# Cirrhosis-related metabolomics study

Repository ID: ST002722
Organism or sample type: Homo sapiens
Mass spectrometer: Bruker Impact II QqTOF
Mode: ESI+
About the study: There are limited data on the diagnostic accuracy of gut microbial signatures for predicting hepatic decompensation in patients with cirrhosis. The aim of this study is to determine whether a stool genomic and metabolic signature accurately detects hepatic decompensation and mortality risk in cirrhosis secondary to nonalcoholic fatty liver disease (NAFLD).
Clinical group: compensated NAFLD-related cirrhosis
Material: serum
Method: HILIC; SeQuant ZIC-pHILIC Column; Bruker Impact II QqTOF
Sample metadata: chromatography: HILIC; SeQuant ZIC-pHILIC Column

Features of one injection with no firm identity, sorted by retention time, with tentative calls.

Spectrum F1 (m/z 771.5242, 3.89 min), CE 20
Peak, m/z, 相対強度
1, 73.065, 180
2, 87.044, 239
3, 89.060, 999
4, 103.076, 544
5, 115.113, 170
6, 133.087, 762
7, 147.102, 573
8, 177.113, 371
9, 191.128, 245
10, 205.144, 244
Low-mass fragments fit 89.060 C4H9O2+, 87.044 C4H7O2+. Formula: undetermined. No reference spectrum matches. The spectrum may be mixed.

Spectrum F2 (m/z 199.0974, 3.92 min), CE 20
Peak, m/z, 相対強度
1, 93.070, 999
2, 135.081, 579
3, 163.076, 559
Ion C10H15O4+, likely [M+H]+ of C10H14O4; structure open.
Peaks:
m/z 93.070 C7H9+
m/z 135.081 C9H11O+ loss of CH2O2 + H2O
m/z 163.076 C10H11O2+ loss of 2 H2O

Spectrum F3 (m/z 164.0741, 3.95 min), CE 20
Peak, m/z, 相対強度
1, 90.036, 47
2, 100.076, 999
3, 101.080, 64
Best ion formula, uncertain: C6H14NO2S+.
Peaks:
m/z 90.036 C3H8NS+ loss of C3H6O2
m/z 100.076 C5H10NO+ loss of CH4OS

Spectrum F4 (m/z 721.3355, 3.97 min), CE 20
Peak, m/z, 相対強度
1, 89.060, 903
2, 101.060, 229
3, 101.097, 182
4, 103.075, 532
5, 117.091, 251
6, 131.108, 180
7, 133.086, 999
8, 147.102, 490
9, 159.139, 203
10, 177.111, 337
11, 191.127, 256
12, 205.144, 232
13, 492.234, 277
Low-mass fragments fit 89.060 C4H9O2+. Candidate ion formulas, none certain: C44H49O9+ (score 0.13, explains 100%); C33H53O17+ (score 0.08, explains 100%). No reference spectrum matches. The spectrum may be mixed.

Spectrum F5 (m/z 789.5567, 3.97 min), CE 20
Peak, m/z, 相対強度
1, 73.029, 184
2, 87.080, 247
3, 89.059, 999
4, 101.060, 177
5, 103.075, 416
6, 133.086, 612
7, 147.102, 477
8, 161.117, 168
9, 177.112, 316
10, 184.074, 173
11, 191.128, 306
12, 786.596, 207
Low-mass fragments fit 89.059 C4H9O2+, 73.029 C3H5O2+. Formula: undetermined. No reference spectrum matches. The spectrum may be mixed.

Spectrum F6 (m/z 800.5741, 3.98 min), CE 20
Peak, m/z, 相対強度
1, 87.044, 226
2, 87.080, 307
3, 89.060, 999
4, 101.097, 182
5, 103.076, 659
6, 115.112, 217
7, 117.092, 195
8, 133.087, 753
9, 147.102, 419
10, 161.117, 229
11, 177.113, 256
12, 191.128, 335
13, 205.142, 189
Low-mass fragments fit 89.060 C4H9O2+, 87.044 C4H7O2+. Formula: undetermined. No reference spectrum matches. The spectrum may be mixed.

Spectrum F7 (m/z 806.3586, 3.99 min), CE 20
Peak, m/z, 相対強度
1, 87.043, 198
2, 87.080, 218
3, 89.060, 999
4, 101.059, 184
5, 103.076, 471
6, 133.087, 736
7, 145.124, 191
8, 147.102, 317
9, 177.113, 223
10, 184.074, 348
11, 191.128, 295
Low-mass fragments fit 89.060 C4H9O2+, 87.043 C4H7O2+. Formula: undetermined. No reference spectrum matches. The spectrum may be mixed.

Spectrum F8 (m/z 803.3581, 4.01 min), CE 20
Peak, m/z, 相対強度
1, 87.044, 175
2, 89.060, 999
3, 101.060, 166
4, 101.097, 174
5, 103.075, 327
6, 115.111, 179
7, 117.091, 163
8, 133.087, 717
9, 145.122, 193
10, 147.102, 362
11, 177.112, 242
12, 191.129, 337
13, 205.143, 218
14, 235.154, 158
Low-mass fragments fit 89.060 C4H9O2+, 87.044 C4H7O2+. Formula: undetermined. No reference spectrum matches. The spectrum may be mixed.

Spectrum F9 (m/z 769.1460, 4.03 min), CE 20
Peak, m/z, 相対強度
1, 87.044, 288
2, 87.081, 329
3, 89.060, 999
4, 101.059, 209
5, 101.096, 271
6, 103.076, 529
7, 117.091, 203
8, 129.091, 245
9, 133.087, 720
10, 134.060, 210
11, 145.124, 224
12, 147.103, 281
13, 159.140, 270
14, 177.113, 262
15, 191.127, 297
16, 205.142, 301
Low-mass fragments fit 159.140 C9H19O2+, 145.124 C8H17O2+, 89.060 C4H9O2+, 87.044 C4H7O2+. Formula: undetermined. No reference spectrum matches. The spectrum may be mixed.

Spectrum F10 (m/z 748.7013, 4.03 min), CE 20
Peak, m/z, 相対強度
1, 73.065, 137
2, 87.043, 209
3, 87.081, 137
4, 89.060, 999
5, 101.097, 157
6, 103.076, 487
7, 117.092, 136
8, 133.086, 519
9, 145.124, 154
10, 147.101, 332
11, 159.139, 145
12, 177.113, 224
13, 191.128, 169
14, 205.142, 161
Low-mass fragments fit 145.124 C8H17O2+, 89.060 C4H9O2+, 87.043 C4H7O2+. Formula: undetermined. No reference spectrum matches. The spectrum may be mixed.

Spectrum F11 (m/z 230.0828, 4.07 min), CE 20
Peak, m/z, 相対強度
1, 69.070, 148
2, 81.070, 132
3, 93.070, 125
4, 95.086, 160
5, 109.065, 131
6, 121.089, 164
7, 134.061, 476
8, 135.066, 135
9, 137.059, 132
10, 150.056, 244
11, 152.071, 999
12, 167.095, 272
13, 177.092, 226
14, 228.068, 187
Low-mass fragments fit 69.070 C5H9+. Candidate ion formulas, none certain: C13H12NO3+ (score 0.32, explains 79%). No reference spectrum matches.

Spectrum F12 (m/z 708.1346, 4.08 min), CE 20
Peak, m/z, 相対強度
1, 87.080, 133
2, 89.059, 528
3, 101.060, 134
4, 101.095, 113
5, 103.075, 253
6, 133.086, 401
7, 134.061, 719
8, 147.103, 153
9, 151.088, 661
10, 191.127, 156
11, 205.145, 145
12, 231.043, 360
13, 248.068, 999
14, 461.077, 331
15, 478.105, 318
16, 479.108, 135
Low-mass fragments fit 89.059 C4H9O2+. Candidate ion formulas, none certain: C30H31NO17P+ (score 0.29, explains 100%). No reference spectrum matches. The spectrum may be mixed.

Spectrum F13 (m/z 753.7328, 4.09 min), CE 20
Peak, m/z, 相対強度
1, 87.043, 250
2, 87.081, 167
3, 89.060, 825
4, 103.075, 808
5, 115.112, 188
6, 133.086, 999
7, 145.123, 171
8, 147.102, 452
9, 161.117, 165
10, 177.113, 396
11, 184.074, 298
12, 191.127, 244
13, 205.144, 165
Low-mass fragments fit 89.060 C4H9O2+, 87.043 C4H7O2+. Formula: undetermined. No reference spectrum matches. The spectrum may be mixed.

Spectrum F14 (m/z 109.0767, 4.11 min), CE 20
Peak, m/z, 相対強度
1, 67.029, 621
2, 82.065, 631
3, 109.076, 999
Ion formula C6H9N2+; adduct and structure open. May be an in-source fragment.
Peaks:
m/z 67.029 C3H3N2+ loss of C3H6
m/z 82.065 C5H8N+ loss of HCN
m/z 109.076 precursor

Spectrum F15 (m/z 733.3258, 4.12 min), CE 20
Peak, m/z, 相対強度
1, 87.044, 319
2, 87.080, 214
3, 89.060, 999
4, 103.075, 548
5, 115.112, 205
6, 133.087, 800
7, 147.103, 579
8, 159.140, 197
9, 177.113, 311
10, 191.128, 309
Low-mass fragments fit 159.140 C9H19O2+, 89.060 C4H9O2+, 87.044 C4H7O2+. Candidate ion formulas, none certain: C34H53O17+ (score 0.34, explains 100%); C41H49O12+ (score 0.15, explains 100%). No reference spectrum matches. The spectrum may be mixed.
